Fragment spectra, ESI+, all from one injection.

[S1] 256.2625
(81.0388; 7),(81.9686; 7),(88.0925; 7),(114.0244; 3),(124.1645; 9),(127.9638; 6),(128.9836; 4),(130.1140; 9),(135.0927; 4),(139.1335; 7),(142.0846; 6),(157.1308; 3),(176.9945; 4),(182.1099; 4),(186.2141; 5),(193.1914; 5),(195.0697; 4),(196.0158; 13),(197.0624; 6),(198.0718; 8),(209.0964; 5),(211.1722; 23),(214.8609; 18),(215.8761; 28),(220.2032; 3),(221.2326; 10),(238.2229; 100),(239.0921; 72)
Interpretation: Tentative composition C16H34NO+. A better scan would help confirm this. Much of the strong signal is not assigned to this ion. RT 0.2 min.

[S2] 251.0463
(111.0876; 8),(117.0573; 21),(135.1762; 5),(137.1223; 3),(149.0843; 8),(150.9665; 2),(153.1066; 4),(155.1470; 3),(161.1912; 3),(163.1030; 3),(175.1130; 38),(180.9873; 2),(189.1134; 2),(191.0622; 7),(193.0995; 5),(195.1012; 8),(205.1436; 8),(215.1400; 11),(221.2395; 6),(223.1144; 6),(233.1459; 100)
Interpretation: Reads as inorganic or metal-containing ion. A better scan would help confirm this. Estimated probability 0.78. RT 1.0 min.

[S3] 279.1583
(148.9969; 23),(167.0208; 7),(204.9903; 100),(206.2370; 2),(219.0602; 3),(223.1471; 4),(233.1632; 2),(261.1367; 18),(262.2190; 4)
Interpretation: Ion formula C16H23O4+; adduct and structure open. A better scan would help confirm this. Much of the strong signal is not assigned to this ion. RT 0.5 min.

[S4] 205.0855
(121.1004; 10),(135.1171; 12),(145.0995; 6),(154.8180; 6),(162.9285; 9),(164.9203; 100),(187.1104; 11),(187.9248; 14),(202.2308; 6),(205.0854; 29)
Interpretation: Reads as inorganic or metal-containing ion. Estimated probability 0.80. RT 1.0 min.

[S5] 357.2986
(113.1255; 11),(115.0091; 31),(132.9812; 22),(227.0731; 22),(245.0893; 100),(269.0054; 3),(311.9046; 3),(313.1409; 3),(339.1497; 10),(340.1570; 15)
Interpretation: Ion formula C21H41O4+; adduct and structure open. A better scan would help confirm this. Much of the strong signal is not assigned to this ion. RT 0.3 min.

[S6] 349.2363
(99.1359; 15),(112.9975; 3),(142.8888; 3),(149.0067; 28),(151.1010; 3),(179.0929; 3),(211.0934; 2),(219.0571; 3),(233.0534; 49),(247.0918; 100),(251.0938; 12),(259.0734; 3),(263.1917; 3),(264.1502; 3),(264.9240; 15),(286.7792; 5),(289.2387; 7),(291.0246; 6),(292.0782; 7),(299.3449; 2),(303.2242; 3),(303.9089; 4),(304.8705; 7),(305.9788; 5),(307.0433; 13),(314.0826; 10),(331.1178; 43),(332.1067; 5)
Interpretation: Tentative composition C21H33O4+. A better scan would help confirm this. Much of the strong signal is not assigned to this ion. RT 0.9 min.

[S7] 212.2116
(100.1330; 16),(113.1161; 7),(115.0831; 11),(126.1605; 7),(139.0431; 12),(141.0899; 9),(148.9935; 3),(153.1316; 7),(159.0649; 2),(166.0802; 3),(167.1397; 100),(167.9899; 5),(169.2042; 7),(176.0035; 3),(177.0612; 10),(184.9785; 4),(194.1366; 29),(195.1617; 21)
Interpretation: Tentative composition C12H26N3+. A better scan would help confirm this. Much of the strong signal is not assigned to this ion. RT 0.3 min.

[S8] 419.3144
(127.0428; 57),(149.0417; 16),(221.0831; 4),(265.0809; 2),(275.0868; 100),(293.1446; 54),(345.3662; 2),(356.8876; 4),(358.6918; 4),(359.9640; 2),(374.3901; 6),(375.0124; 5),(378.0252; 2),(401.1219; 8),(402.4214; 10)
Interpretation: Tentative composition C26H43O4+. A better scan would help confirm this. Much of the strong signal is not assigned to this ion. RT 0.5 min.

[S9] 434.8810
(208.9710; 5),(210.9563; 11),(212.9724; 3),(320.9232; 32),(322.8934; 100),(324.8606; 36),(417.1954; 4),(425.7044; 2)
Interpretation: Reads as inorganic or metal-containing ion. Estimated probability 0.80. RT 0.7 min.

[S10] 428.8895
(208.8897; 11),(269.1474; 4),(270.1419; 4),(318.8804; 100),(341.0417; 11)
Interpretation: Ion formula C9H16Cl6O4P+; adduct and structure open. A better scan would help confirm this. RT 0.2 min.

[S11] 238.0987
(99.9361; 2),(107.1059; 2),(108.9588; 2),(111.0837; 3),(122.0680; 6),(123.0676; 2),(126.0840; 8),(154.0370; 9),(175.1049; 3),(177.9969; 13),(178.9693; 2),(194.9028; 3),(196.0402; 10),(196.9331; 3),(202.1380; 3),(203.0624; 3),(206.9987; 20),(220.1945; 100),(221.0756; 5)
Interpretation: Ion formula C13H17ClNO+; adduct and structure open. A better scan would help confirm this. Much of the strong signal is not assigned to this ion. RT 0.9 min.

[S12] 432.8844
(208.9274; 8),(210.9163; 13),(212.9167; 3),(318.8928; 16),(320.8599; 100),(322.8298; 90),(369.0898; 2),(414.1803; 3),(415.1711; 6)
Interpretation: Reads as inorganic or metal-containing ion. Estimated probability 0.80. RT 1.1 min.

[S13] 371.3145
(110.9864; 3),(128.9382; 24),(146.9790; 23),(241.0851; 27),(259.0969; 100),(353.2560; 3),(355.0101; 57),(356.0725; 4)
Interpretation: Ion formula C22H43O4+; adduct and structure open. A better scan would help confirm this. Much of the strong signal is not assigned to this ion. RT 0.5 min.

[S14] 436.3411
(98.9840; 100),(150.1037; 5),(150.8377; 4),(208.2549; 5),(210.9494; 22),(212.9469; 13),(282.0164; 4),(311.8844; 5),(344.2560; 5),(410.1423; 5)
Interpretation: Tentative composition C26H46NO4+. A better scan would help confirm this. Much of the strong signal is not assigned to this ion. RT 0.3 min.

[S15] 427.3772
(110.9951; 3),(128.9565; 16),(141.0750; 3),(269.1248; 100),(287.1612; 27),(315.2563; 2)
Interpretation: Ion formula C26H51O4+; adduct and structure open. A better scan would help confirm this. Much of the strong signal is not assigned to this ion. RT 0.4 min.

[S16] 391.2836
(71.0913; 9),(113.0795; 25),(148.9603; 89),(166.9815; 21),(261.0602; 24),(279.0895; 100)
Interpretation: Tentative composition C24H39O4+. A better scan would help confirm this. Much of the strong signal is not assigned to this ion. RT 1.1 min.

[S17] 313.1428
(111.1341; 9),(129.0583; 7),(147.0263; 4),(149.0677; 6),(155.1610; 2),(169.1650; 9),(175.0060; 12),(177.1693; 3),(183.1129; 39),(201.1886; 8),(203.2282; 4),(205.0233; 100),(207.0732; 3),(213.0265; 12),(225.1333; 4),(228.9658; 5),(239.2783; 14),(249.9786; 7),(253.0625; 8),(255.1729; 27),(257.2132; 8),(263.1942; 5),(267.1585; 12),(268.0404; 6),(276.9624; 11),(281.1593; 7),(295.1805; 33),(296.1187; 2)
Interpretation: Tentative composition C19H21O4+. A better scan would help confirm this. Much of the strong signal is not assigned to this ion. RT 0.8 min.

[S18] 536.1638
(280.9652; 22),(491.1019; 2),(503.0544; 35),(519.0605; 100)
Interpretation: Reads as siloxane background ion. A better scan would help confirm this. Estimated probability 0.93. RT 0.5 min.

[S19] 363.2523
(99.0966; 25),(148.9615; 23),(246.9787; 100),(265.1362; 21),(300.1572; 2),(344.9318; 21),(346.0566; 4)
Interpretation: Tentative composition C22H35O4+. A better scan would help confirm this. Much of the strong signal is not assigned to this ion. RT 0.4 min.

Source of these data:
Organism or sample type: Mus musculus
Mass spectrometer: LTQ Orbitrap Velos
Sample: strain: C57BL/6J; material: brain cortex; time: 1 days; method: LC-MS/MS lipidomics, positive mode, C18 150 mm; extract: MPLEx chloroform/methanol, lipid phase; treatment: mock (PBS)
Dataset: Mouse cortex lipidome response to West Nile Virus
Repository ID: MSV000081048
